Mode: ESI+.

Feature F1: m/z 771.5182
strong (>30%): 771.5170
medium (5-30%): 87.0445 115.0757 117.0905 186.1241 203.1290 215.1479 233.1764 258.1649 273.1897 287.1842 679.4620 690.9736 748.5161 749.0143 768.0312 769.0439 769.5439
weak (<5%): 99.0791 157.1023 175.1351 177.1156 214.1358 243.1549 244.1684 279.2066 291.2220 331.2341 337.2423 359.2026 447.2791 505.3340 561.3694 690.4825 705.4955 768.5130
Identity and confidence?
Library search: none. No formula scored well. Small ions: 115.0757 C6H11O2+, 87.0445 C4H7O2+. Elutes at 522 s.

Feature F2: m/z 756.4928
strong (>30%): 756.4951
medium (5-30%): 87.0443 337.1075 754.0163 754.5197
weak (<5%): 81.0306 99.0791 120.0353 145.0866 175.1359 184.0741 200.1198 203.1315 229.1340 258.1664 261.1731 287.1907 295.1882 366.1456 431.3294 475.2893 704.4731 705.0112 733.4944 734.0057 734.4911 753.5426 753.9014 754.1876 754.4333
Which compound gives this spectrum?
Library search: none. No formula scored well. Small ions: 145.0866 C7H13O3+, 87.0443 C4H7O2+. Elutes at 525 s.

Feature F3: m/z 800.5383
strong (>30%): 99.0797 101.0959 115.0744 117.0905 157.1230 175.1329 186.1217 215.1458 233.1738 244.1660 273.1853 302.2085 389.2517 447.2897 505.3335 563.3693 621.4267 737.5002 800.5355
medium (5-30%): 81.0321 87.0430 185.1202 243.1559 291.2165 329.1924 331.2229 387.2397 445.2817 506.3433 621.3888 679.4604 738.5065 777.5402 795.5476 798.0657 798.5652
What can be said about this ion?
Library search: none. No formula scored well. Small ions: 157.1230 C9H17O2+, 87.0430 C4H7O2+. Elutes at 529 s.

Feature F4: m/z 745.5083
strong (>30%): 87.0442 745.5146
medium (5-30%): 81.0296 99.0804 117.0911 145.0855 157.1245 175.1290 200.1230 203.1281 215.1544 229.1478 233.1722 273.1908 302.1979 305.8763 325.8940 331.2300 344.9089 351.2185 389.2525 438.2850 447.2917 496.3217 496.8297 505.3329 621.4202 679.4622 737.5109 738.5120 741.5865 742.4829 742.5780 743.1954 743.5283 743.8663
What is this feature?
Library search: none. No formula scored well. Small ions: 117.0911 C6H13O2+, 99.0804 C6H11O+, 87.0442 C4H7O2+. Elutes at 526 s.

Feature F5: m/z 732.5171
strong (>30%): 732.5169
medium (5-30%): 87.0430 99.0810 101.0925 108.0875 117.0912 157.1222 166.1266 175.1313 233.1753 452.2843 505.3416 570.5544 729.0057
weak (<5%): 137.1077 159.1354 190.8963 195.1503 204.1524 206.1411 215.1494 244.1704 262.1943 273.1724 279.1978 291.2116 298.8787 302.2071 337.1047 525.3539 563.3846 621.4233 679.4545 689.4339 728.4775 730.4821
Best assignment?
Ion formula probably C44H71NNaO6+. This ion alone may not settle the call. Elutes at 532 s.

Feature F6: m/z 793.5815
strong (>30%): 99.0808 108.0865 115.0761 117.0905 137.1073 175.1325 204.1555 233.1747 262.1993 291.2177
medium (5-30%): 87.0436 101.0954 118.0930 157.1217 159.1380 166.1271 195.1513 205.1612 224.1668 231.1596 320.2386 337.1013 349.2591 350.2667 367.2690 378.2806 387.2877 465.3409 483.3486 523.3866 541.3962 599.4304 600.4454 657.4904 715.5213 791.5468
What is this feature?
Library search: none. No formula scored well. Small ions: 159.1380 C9H19O2+, 137.1073 C8H13N2+, 115.0761 C6H11O2+, 99.0808 C6H11O+, 87.0436 C4H7O2+. Elutes at 526 s.

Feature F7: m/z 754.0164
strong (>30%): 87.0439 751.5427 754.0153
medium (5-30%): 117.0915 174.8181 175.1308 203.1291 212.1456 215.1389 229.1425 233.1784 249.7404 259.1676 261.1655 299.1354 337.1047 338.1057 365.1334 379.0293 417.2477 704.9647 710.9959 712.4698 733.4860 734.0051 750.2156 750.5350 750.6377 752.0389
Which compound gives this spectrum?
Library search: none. No formula scored well. Small ions: 117.0915 C6H13O2+, 87.0439 C4H7O2+. Elutes at 524 s.

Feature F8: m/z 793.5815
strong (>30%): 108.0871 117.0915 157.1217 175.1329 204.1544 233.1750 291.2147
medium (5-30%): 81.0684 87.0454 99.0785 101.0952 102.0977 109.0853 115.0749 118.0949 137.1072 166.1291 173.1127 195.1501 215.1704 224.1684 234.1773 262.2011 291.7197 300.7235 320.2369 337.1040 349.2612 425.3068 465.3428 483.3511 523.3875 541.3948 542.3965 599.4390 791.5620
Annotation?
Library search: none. No formula scored well. Small ions: 137.1072 C8H13N2+, 117.0915 C6H13O2+. Elutes at 526 s.

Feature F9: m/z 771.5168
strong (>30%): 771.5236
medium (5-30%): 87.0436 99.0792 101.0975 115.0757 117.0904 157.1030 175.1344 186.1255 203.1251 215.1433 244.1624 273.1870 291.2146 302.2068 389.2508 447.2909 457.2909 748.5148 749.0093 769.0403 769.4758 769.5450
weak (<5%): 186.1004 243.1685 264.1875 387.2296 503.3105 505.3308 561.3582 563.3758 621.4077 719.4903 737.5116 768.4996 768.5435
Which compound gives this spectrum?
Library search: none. No formula scored well. Small ions: 115.0757 C6H11O2+, 87.0436 C4H7O2+. Elutes at 521 s.

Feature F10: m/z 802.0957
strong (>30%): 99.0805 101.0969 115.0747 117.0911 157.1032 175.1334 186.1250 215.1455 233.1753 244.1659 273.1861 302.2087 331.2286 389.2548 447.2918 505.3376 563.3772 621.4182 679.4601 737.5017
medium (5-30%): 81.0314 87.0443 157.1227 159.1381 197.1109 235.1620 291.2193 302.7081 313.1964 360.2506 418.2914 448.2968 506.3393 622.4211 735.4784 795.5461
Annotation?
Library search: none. No formula scored well. Small ions: 159.1381 C9H19O2+, 157.1227 C9H17O2+, 117.0911 C6H13O2+, 101.0969 C6H13O+, 99.0805 C6H11O+, 87.0443 C4H7O2+. Elutes at 526 s.

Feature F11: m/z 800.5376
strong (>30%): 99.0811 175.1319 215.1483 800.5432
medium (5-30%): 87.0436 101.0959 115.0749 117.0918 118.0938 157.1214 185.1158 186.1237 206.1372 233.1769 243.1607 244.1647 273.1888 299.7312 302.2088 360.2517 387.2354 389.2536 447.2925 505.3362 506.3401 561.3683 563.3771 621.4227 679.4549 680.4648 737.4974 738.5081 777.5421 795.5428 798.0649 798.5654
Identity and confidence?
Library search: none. No formula scored well. Small ions: 99.0811 C6H11O+, 87.0436 C4H7O2+. Elutes at 530 s.

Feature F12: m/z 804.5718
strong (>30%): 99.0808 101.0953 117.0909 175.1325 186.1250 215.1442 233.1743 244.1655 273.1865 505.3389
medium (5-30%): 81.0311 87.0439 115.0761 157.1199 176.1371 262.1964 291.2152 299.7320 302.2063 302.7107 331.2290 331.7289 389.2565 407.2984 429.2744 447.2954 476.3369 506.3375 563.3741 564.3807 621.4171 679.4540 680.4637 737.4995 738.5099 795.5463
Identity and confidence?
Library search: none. No formula scored well. Small ions: 115.0761 C6H11O2+, 99.0808 C6H11O+, 87.0439 C4H7O2+. Elutes at 525 s.

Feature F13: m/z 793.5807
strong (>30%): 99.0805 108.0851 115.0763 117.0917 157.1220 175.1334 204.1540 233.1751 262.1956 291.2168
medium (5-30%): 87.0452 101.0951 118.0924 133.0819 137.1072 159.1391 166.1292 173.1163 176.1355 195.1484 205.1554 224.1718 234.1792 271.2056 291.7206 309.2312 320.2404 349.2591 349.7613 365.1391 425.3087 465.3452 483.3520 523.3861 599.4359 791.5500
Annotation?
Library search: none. No formula scored well. Small ions: 137.1072 C8H13N2+, 117.0917 C6H13O2+, 99.0805 C6H11O+. Elutes at 527 s.

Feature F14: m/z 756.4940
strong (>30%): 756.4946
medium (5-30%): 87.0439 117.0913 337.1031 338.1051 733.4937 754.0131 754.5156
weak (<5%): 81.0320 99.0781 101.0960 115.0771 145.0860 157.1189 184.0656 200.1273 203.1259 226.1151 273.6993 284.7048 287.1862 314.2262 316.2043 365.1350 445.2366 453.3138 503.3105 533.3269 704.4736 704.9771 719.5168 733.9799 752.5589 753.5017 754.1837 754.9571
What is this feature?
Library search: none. No formula scored well. Small ions: 145.0860 C7H13O3+, 117.0913 C6H13O2+, 87.0439 C4H7O2+. Elutes at 523 s.

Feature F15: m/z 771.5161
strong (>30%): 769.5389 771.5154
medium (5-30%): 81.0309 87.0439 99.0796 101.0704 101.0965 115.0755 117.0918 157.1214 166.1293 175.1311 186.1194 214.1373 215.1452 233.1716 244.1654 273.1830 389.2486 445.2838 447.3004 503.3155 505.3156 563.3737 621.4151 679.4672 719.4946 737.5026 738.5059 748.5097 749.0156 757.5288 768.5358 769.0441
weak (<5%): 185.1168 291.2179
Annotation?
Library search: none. No formula scored well. Small ions: 115.0755 C6H11O2+, 101.0965 C6H13O+, 101.0704 C4H9N2O+, 87.0439 C4H7O2+. Elutes at 520 s.

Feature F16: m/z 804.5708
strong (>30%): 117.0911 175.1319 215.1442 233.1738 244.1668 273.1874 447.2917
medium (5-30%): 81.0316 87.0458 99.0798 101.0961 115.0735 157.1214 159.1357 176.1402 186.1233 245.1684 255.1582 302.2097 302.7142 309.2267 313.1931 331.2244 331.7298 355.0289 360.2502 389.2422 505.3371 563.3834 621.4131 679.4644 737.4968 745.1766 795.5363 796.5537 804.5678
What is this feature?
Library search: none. No formula scored well. Small ions: 117.0911 C6H13O2+, 101.0961 C6H13O+. Elutes at 524 s.

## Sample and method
Organism or sample type: Homo sapiens
MS platform: maXis
Preparation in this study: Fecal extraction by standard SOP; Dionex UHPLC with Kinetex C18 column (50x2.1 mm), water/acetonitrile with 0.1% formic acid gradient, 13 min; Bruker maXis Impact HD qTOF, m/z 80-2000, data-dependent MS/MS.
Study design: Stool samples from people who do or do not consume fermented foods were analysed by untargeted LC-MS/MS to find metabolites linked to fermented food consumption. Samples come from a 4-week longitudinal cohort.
This injection: material: feces
Dataset: Danone fermentation study
Accession: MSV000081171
